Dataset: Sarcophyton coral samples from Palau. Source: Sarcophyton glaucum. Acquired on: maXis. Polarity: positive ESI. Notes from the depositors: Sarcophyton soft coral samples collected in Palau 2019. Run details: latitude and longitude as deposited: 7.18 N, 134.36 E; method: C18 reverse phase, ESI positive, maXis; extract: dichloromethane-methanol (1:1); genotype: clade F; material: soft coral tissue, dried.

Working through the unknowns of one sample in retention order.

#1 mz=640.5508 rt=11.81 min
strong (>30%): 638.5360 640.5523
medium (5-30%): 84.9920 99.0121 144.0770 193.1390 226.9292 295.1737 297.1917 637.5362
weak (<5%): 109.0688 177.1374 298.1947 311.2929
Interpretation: By mass alone: 144.0770 C5H10N3O2+.

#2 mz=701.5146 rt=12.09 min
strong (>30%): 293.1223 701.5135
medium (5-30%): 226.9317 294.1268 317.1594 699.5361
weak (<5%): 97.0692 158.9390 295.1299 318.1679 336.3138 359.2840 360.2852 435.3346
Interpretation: Ranked ion formulas (unconfirmed): C38H73N2O7S+ 0.11.

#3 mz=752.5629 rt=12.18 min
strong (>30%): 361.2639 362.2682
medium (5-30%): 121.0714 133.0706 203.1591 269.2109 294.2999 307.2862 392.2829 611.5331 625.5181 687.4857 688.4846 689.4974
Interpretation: Ion formula probably C43H79NO7P+. A better scan would help confirm this.

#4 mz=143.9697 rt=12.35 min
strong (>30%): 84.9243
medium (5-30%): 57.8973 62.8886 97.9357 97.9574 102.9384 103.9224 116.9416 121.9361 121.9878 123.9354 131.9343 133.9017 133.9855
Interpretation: Likely inorganic or metal-containing ion.

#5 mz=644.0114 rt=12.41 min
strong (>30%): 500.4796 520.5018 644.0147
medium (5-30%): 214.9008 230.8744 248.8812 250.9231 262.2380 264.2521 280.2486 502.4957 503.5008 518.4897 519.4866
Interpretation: Likely inorganic or metal-containing ion. A better scan would help confirm this.

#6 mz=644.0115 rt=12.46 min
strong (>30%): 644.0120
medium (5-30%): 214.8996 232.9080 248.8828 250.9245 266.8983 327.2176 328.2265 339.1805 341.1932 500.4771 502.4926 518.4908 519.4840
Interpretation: Likely inorganic or metal-containing ion. A better scan would help confirm this.

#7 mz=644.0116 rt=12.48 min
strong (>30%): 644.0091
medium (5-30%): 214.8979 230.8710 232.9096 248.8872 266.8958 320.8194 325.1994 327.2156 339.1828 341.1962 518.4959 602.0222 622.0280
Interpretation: Likely inorganic or metal-containing ion. A better scan would help confirm this.
